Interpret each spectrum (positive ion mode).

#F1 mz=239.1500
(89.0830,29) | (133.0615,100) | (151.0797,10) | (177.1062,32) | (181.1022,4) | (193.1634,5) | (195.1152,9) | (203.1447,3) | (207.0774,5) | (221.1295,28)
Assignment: Ion formula C10H23O6+; adduct and structure open. A better scan would help confirm this. Much of the strong signal is not assigned to this ion. Observed at 2.5 min.

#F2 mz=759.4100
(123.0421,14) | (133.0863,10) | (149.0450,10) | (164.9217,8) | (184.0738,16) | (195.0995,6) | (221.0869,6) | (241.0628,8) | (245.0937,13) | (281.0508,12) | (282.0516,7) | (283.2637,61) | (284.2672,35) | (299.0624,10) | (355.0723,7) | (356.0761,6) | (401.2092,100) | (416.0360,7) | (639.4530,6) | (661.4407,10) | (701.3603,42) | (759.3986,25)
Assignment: Fragments with one fitting formula: 149.0450 C5H9O5+, 133.0863 C6H13O3+. No formula scored well. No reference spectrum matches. Observed at 8.6 min.

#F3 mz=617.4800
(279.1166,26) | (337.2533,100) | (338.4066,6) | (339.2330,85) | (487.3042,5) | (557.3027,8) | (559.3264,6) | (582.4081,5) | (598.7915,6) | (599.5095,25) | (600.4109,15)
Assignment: Formula candidates: C38H65O6+ (51% of fragment height). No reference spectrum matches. Observed at 9.1 min.

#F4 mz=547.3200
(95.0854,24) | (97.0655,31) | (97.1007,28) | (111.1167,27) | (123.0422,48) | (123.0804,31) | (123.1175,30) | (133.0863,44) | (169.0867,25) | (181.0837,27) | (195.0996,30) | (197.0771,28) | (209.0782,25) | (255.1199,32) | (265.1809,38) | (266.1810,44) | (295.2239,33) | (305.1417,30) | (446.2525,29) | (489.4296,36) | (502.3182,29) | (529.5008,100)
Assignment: Fragments with one fitting formula: 169.0867 C9H13O3+, 133.0863 C6H13O3+, 123.1175 C9H15+, 123.0804 C8H11O+, 111.1167 C8H15+, 97.1007 C7H13+, 97.0655 C6H9O+, 95.0854 C7H11+. No formula scored well. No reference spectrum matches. Observed at 11.4 min.

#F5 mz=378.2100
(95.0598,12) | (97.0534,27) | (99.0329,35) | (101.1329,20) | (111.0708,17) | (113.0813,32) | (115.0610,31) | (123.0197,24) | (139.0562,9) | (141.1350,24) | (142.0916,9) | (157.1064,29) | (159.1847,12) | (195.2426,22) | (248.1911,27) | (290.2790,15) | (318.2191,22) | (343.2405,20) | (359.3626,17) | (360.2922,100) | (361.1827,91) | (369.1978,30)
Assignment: Mass differences fit NH3 to 361.1827. Fragments with one fitting formula: 123.0197 C5H3N2O2+, 101.1329 C7H17+. No formula scored well. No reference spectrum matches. Observed at 16.4 min.

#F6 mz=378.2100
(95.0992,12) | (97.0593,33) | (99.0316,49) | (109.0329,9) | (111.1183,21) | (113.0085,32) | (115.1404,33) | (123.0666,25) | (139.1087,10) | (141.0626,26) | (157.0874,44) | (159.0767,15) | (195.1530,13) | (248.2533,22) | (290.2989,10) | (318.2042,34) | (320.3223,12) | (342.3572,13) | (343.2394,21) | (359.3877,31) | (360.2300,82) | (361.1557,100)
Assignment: Fragments with one fitting formula: 159.0767 C6H11N2O3+, 123.0666 C5H7N4+. No formula scored well. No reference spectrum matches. Observed at 16.9 min.

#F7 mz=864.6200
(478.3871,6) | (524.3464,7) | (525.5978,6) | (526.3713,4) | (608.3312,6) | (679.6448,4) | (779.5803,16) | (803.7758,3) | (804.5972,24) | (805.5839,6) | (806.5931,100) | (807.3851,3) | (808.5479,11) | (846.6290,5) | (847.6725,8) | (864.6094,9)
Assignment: Best ion formula, uncertain: C46H90NO11S+. A better scan would help confirm this. Observed at 17.3 min.
Peak formulas, by exact mass: 679.6448: C44H87O2S+; 805.5839: C44H85O10S+ (C2H5NO lost)

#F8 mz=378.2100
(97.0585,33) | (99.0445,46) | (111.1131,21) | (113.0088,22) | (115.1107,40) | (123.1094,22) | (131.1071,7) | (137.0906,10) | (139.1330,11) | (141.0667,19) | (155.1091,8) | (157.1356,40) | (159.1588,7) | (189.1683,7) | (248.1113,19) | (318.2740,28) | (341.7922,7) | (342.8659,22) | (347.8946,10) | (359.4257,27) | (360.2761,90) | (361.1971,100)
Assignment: Fragments with one fitting formula: 131.1071 C7H15O2+, 99.0445 C5H7O2+. No formula scored well. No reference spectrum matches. Observed at 17.5 min.

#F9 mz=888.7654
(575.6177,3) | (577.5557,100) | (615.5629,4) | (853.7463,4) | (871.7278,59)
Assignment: Best ion formula, uncertain: C55H102NO7+. Observed at 26.8 min.
Peak formulas, by exact mass: 577.5557: C38H73O3+

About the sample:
Source: Homo sapiens
Mass spectrometer: LTQ Velos ETD
Run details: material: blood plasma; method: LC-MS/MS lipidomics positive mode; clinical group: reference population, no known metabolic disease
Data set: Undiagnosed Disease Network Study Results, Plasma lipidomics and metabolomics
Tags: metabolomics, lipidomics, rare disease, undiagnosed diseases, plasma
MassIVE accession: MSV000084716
